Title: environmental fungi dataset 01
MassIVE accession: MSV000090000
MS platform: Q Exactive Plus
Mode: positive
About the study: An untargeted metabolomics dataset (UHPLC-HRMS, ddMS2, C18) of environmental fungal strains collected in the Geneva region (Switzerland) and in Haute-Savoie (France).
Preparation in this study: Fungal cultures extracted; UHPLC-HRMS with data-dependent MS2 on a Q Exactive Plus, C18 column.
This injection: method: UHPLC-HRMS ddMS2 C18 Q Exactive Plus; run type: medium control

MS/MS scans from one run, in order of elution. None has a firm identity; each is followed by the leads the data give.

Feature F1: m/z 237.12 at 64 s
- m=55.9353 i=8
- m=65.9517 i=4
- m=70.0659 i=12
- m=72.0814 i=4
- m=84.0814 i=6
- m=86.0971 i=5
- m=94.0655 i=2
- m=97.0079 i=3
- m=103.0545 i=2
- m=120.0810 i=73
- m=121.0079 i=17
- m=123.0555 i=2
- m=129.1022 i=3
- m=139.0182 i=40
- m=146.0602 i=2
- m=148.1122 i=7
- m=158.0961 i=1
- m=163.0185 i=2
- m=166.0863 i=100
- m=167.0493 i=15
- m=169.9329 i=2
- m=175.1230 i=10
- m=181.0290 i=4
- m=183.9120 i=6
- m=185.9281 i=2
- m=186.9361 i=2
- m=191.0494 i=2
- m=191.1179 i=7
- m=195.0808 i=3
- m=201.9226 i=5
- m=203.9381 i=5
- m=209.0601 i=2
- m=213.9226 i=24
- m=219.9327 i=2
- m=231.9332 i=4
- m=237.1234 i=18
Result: No confident formula. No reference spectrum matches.

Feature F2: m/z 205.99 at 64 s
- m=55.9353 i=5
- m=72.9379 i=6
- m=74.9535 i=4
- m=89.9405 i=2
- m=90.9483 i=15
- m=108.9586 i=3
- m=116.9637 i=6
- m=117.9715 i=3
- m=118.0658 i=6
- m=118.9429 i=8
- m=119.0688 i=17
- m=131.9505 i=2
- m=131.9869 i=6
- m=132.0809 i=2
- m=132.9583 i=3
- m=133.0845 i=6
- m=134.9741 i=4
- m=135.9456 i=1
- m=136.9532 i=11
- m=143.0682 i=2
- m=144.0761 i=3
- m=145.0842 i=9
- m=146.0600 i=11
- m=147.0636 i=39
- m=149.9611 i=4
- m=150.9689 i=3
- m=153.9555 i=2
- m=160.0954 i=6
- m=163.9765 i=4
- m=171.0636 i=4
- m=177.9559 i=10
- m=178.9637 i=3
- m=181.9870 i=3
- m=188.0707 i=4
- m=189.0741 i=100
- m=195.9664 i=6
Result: Reads as inorganic or metal-containing ion. This scan alone may not settle the call. Estimated probability 0.78.

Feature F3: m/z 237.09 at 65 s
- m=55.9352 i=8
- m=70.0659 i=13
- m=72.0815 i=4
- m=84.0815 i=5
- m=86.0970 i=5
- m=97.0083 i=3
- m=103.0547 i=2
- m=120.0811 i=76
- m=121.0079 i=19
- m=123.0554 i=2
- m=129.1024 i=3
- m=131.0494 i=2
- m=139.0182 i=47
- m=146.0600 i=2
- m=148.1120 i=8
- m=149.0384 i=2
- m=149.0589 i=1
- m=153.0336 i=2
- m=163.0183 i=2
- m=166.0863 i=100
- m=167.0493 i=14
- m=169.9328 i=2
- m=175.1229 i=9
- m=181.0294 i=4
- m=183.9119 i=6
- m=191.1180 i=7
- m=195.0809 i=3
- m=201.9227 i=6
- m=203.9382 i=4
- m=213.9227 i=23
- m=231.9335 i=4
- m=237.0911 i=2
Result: No confident formula. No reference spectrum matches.
